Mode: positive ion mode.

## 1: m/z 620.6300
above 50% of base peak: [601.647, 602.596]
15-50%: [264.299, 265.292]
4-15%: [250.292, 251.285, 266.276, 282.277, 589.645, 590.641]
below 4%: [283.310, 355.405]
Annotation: Reads as inorganic or metal-containing ion. A better scan would help confirm this. Estimated probability 0.78. Retention 25.0 min.

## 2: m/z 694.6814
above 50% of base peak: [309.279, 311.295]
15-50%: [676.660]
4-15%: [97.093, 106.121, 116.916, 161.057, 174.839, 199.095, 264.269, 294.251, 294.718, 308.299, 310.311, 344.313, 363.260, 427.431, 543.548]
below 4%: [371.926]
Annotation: Candidate ion formulas, none certain: C43H88N3O3+ 0.31. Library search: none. Retention 25.0 min.

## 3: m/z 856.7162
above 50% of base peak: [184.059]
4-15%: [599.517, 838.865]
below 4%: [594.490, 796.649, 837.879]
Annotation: Ion formula probably C50H99NO7P+. A better scan would help confirm this. Retention 25.0 min.

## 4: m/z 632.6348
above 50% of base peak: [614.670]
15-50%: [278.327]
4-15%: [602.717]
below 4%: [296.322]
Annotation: Composition C42H82NO2+; not identified further. A better scan would help confirm this. Much of the strong signal is not assigned to this ion. Retention 25.2 min.

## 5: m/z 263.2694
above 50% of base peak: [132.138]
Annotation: Ion formula probably C14H35N2O2+. Estimated probability 0.74. Retention 25.2 min.
Annotated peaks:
- 132.138 C7H18NO+

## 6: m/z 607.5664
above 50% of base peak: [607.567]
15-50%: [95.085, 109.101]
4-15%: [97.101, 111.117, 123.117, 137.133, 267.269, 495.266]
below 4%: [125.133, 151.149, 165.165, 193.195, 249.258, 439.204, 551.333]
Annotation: Composition C39H75O4+; not identified further. Class: Glycerolipids. Estimated probability 1.00. Retention 25.2 min.
Annotated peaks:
- 95.085 C7H11+
- 97.101 C7H13+
- 109.101 C8H13+
- 111.117 C8H15+
- 123.117 C9H15+
- 125.133 C9H17+
- 137.133 C10H17+
- 151.149 C11H19+
- 165.165 C12H21+
- 249.258 C18H33+
- 267.269 C18H35O+
- 607.567 C39H75O4+ (precursor)

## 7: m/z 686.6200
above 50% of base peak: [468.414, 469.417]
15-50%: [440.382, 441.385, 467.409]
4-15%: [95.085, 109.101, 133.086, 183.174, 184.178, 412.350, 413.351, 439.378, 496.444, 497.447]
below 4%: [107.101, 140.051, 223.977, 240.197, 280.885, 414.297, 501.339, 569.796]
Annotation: Ion formula probably C41H82NO6+. The selected precursor is its M+2 isotope peak. Retention 25.3 min.

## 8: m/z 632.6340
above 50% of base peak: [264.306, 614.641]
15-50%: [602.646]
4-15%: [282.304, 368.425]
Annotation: Composition C42H82NO2+; not identified further. A better scan would help confirm this. Much of the strong signal is not assigned to this ion. Retention 25.3 min.

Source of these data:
Source: Homo sapiens
Instrument: LTQ Velos ETD
Material: blood plasma
Method: LC-MS/MS lipidomics, positive mode
Clinical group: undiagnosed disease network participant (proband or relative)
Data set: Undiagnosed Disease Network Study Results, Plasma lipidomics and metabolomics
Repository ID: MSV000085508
